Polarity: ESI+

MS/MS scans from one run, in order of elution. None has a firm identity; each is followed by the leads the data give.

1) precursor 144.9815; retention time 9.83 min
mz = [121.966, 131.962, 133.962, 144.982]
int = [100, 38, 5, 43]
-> Likely inorganic or metal-containing ion.

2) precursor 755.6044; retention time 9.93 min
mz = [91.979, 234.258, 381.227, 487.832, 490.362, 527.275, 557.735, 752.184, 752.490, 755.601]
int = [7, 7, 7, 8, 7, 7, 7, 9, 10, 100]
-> Tentative composition C43H84N2O6P+.

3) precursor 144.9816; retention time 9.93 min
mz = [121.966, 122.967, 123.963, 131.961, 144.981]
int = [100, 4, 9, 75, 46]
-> Likely inorganic or metal-containing ion.

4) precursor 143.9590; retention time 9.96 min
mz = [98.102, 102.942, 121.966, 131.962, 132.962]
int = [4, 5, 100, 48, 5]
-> Likely inorganic or metal-containing ion.

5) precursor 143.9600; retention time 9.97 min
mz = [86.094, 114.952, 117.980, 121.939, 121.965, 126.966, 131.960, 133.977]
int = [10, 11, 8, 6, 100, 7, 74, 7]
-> Likely inorganic or metal-containing ion.

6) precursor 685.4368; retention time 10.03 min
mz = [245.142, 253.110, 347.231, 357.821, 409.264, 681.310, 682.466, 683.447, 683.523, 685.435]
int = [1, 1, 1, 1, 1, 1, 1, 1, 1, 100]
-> Ion formula C42H63NaO4P+; adduct and structure open. Another ion of the same compound would help confirm this.

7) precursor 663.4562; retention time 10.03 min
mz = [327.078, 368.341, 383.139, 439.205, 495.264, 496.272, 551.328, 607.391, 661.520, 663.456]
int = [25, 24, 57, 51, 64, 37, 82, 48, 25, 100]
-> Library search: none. Formula: undetermined. Losses from the precursor: C4H8 to 607.391.

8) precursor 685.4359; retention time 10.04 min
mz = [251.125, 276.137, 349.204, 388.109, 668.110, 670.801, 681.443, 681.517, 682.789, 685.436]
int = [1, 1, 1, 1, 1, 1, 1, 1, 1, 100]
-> Ion formula C42H63NaO4P+; adduct and structure open. Another ion of the same compound would help confirm this.

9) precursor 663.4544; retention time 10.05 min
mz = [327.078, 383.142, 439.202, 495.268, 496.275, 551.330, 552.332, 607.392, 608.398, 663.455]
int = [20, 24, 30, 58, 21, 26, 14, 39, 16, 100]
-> Ion formula C42H64O4P+; adduct and structure open.

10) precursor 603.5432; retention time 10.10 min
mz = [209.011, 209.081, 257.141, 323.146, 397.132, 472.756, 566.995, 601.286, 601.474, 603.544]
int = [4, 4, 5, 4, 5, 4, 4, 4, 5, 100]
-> Tentative composition C36H72N2NaO3+. Another ion of the same compound would help confirm this.

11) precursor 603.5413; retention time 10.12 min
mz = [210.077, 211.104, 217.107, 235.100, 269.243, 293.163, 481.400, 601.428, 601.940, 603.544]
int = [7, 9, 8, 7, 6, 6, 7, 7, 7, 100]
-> Tentative composition C36H72N2NaO3+. Another ion of the same compound would help confirm this.

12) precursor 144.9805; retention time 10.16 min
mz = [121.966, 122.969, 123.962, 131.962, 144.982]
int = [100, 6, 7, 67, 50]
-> Likely inorganic or metal-containing ion.

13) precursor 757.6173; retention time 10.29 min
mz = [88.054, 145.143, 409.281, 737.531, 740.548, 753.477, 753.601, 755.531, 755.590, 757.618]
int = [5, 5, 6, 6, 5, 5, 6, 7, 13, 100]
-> Tentative composition C43H86N2O6P+. This scan alone may not settle the call.

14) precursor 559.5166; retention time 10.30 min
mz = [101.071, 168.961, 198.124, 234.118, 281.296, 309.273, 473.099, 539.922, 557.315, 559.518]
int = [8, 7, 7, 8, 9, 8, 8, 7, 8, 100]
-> Tentative composition C34H68N2NaO2+. Another ion of the same compound would help confirm this.

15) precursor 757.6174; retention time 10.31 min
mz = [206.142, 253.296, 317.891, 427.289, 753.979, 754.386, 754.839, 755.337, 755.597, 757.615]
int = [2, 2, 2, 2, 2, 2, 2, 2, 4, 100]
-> Tentative composition C43H86N2O6P+. This scan alone may not settle the call.

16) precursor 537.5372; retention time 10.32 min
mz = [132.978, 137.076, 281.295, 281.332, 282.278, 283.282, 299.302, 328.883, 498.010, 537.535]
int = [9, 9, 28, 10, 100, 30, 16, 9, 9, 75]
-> Ion C34H69N2O2+, likely [M+H]+ of C34H68N2O2; structure open. This scan alone may not settle the call.
Candidates for C34H68N2O2 [M+H]+, with the chance of each: N-[2-(hexadecanoylamino)ethyl]hexadecanamide, CCCCCCCCCCCCCCCC(=O)NCCNC(=O)CCCCCCCCCCCCCCC: 0.32; 2-hexyl-N-[2-(2-hexyldecanoylamino)ethyl]decanamide, CCCCCCCCC(CCCCCC)C(=O)NCCNC(=O)C(CCCCCC)CCCCCCCC: 0.04; not listed: 0.64

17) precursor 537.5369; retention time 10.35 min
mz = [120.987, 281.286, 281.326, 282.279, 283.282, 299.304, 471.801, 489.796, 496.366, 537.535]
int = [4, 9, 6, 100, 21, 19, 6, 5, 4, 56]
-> [M+H]+ of C34H68N2O2; a weak lead is N-[2-(hexadecanoylamino)ethyl]hexadecanamide, CCCCCCCCCCCCCCCC(=O)NCCNC(=O)CCCCCCCCCCCCCCC or something close to it. This scan alone may not settle the call.
Candidates for C34H68N2O2 [M+H]+, with the chance of each: N-[2-(hexadecanoylamino)ethyl]hexadecanamide, CCCCCCCCCCCCCCCC(=O)NCCNC(=O)CCCCCCCCCCCCCCC: 0.59; not listed: 0.41

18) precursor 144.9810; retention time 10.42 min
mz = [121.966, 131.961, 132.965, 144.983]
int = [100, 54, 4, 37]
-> Likely inorganic or metal-containing ion.
